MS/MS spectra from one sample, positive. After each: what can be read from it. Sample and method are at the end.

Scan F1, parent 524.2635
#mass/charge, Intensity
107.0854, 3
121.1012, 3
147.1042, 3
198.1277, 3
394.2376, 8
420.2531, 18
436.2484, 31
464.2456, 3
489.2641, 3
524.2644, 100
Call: Candidate ion formulas, none certain: C30H38NO7+ (score 0.48, explains 80%). Low-mass fragments fit 121.1012 C9H13+, 107.0854 C8H11+. Retention time: 7.5 min.

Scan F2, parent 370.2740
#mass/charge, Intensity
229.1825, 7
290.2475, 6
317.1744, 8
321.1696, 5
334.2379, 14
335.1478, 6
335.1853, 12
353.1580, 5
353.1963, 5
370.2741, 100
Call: No confident match or formula. Retention time: 7.6 min.

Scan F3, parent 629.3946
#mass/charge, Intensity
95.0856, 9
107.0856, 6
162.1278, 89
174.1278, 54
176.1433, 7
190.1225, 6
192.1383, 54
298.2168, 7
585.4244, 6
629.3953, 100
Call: Candidate ion formulas, none certain: C39H53N2O5+ (score 0.46, explains 96%). Low-mass fragments fit 174.1278 C12H16N+, 162.1278 C11H16N+, 107.0856 C8H11+, 95.0856 C7H11+. Retention time: 7.6 min.

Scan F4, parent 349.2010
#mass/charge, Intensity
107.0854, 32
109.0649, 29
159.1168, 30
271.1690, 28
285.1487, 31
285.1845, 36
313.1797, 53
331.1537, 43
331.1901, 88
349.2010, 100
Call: Likely formula C20H28O5 ([M+H]+, ion C20H29O5+). (p = 0.87). Retention time: 7.6 min.

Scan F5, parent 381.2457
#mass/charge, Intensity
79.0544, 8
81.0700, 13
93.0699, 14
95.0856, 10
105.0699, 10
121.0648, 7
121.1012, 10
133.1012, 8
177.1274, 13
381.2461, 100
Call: Candidate ion formulas, none certain: C22H37O3S+ (score 0.43, explains 96%). Low-mass fragments fit 121.1012 C9H13+, 121.0648 C8H9O+, 105.0699 C8H9+, 95.0856 C7H11+, 93.0699 C7H9+, 81.0700 C6H9+, 79.0544 C6H7+. Retention time: 7.6 min.

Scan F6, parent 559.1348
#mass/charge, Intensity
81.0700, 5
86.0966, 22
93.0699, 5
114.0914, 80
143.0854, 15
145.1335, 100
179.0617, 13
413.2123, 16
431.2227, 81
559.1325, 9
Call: Low-mass fragments fit 145.1335 C7H17N2O+, 143.0854 C11H11+, 114.0914 C6H12NO+, 86.0966 C5H12N+. Often a marker: 86.0966 (leucine or isoleucine immonium); isomers are possible. Retention time: 7.7 min.

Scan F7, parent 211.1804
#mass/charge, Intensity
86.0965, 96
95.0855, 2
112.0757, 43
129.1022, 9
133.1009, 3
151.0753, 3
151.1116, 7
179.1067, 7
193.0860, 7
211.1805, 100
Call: Tentatively N-cyclohexylpiperidine-1-carboxamide, O=C(NC1CCCCC1)N1CCCCC1 or a related isomer (C12H22N2O, [M+H]+). (p = 0.51). Retention time: 7.7 min.
Candidates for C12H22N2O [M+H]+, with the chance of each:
  N-cyclohexylpiperidine-1-carboxamide, O=C(NC1CCCCC1)N1CCCCC1: 27%
  none of these: 73%

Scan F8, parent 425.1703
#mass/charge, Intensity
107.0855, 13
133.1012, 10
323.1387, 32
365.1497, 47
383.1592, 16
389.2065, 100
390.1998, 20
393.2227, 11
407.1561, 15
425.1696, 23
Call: Likely formula C23H24N2O6 ([M+H]+, ion C23H25N2O6+). Retention time: 7.7 min.

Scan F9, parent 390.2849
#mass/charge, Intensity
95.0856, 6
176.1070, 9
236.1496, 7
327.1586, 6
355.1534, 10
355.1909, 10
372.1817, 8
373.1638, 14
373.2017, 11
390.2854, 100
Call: Tentative composition C20H40NO6+. This spectrum alone may not be enough to confirm it. (p = 0.60). Retention time: 7.7 min.

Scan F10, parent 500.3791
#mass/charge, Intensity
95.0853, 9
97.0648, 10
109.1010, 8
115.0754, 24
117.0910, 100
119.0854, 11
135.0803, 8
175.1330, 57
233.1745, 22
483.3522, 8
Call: [M+NH4]+ of C24H50O9; probably PPG (8), CC(O)COC(C)COC(C)COC(C)COC(C)COC(C)COC(C)COC(C)CO or a near isomer. Class: Organooxygen compounds. (p = 0.80). Retention time: 7.7 min.
Candidates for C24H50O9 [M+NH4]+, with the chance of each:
  PPG (8), CC(O)COC(C)COC(C)COC(C)COC(C)COC(C)COC(C)COC(C)CO: 21%
  none of these: 79%

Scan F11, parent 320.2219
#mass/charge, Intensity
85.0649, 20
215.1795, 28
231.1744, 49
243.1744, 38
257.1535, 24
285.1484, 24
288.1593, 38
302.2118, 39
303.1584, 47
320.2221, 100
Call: Tentative composition C19H30NO3+. (p = 0.89). Retention time: 7.7 min.

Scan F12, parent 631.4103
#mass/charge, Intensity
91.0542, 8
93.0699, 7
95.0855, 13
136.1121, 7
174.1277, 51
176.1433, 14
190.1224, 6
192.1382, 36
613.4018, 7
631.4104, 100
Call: Candidate ion formulas, none certain: C39H55N2O5+ (score 0.75, explains 100%). If right, neutral C39H54N2O5, [M+H]+. Low-mass fragments fit 174.1277 C12H16N+, 136.1121 C9H14N+, 95.0855 C7H11+, 93.0699 C7H9+, 91.0542 C7H7+. Often a marker: 91.0542 (benzyl or tropylium); isomers are possible. Retention time: 7.8 min.

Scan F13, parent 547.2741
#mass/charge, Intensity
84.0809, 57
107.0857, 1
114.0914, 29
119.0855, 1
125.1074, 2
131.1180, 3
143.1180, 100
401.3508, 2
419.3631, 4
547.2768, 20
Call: Candidate ion formulas, none certain: C39H35N2O+ (score 0.57, explains 90%); C20H44N4O11P+ (score 0.10, explains 90%). If right, neutral C39H34N2O, [M+H]+. Low-mass fragments fit 143.1180 C7H15N2O+, 114.0914 C6H12NO+, 84.0809 C5H10N+. Often a marker: 84.0809 (lysine or pipecolate immonium); isomers are possible. Retention time: 7.8 min.

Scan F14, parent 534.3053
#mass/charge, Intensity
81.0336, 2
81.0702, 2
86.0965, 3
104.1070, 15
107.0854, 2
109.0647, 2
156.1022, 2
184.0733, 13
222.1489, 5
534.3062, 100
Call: Candidate ion formulas, none certain: C29H44NO8+ (score 0.64, explains 96%). Low-mass fragments fit 156.1022 C8H14NO2+, 109.0647 C7H9O+, 107.0854 C8H11+, 104.1070 C5H14NO+, 86.0965 C5H12N+, 81.0702 C6H9+, 81.0336 C5H5O+. Often a marker: 104.1070 (choline); isomers are possible. Retention time: 7.8 min.

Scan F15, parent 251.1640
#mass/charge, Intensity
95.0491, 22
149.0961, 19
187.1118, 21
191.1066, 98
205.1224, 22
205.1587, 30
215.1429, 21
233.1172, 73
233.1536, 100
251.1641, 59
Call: Likely formula C15H22O3 ([M+H]+, ion C15H23O3+). (p = 0.89). Retention time: 7.8 min.

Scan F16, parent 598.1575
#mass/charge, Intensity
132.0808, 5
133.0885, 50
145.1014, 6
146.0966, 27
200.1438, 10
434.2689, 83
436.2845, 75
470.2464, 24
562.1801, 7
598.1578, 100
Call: Low-mass fragments fit 146.0966 C10H12N+, 132.0808 C9H10N+. Retention time: 7.8 min.

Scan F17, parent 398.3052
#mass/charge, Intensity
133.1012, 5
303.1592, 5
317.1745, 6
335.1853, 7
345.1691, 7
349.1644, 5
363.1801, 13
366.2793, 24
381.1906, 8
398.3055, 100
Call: Tentative composition C26H40NO2+. (p = 0.72). Retention time: 7.8 min.

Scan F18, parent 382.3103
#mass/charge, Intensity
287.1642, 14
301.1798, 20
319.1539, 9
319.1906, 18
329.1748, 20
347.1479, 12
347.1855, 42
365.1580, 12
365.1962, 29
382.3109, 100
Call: Not annotated. Retention time: 7.9 min.

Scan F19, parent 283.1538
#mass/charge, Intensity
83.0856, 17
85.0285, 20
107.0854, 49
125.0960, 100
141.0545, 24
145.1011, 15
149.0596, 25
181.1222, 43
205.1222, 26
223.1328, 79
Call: Likely formula C15H22O5 ([M+H]+, ion C15H23O5+). (p = 0.89). Retention time: 7.9 min.

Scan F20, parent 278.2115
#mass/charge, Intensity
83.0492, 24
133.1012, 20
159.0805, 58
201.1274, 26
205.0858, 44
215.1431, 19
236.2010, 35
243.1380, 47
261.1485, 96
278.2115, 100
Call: Tentative composition C17H28NO2+. A better scan would help confirm this. Retention time: 7.9 min.

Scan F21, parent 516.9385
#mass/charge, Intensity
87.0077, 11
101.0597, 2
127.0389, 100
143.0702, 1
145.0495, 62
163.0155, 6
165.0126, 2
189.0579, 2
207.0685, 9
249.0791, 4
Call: Low-mass fragments fit 145.0495 C6H9O4+, 127.0389 C6H7O3+, 87.0077 C3H3O3+. Retention time: 7.9 min.

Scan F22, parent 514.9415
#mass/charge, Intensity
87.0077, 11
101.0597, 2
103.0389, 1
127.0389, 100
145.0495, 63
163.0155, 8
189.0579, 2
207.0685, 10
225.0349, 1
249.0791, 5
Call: Low-mass fragments fit 145.0495 C6H9O4+, 127.0389 C6H7O3+, 87.0077 C3H3O3+. Retention time: 7.9 min.

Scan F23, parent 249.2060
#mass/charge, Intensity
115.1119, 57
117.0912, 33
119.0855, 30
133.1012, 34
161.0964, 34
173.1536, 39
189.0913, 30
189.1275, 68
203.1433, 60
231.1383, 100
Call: Tentative composition C13H29O4+. A better scan would help confirm this. Much of the strong signal is not assigned to this ion. Retention time: 8.0 min.

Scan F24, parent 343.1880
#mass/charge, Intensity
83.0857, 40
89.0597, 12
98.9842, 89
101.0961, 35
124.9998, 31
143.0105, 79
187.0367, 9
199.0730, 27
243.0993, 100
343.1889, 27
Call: [M+H]+ of C14H31O7P; best candidate, uncertain: bis(2-butoxyethyl) 2-hydroxyethyl phosphate, CCCCOCCOP(=O)(OCCO)OCCOCCCC. Class: Organic phosphoric acids and derivatives. (p = 0.63). Retention time: 8.1 min.
Candidates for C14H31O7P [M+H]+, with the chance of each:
  bis(2-butoxyethyl) 2-hydroxyethyl phosphate, CCCCOCCOP(=O)(OCCO)OCCOCCCC: 63%
  CCCCOCCOCCOP(=O)(O)OCCOCCCC (in silico): 5%
  none of these: 32%

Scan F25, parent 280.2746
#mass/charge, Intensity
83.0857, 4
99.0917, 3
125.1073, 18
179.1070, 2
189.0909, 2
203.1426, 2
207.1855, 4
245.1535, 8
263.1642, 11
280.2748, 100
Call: Low-mass fragments fit 125.1073 C7H13N2+, 99.0917 C5H11N2+, 83.0857 C6H11+. Retention time: 8.1 min.

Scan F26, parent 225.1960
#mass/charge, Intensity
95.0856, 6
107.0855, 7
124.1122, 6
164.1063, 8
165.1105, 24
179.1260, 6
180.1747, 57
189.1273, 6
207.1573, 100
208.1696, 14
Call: Composition C13H25N2O+; not identified further. Retention time: 8.1 min.

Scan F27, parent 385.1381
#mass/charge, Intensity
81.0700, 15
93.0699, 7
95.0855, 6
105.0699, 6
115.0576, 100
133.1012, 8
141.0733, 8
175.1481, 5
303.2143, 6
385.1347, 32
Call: Candidate ion formulas, none certain: C22H26O2PS+ (score 0.08, explains 92%). Low-mass fragments fit 105.0699 C8H9+, 95.0855 C7H11+, 93.0699 C7H9+, 81.0700 C6H9+. Retention time: 8.1 min.

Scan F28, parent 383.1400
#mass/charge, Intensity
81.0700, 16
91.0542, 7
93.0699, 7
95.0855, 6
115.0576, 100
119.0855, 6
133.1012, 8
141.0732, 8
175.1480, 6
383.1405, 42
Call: Low-mass fragments fit 119.0855 C9H11+, 95.0855 C7H11+, 93.0699 C7H9+, 91.0542 C7H7+, 81.0700 C6H9+. Retention time: 8.1 min.

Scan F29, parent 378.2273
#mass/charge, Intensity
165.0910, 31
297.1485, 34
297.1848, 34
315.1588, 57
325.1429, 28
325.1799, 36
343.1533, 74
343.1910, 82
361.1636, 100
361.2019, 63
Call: Likely formula C21H28O5 ([M+NH4]+, ion C21H32NO5+). (p = 0.97). Retention time: 8.1 min.

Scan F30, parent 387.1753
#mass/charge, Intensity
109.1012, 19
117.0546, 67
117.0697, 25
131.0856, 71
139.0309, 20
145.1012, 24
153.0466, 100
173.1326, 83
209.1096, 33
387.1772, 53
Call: Candidate ion formulas, none certain: C19H32O4PS+ (score 0.50, explains 100%). Low-mass fragments fit 173.1326 C13H17+, 131.0856 C10H11+, 117.0697 C9H9+, 117.0546 C5H9O3+, 109.1012 C8H13+. Retention time: 8.1 min.

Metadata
Source given for the study: Ocean Environmental Samples
MS platform: Q Exactive
Method: Q Exactive LC-MS
Dataset: 220420 PlumesBlooms EnvMetabOrbi
MassIVE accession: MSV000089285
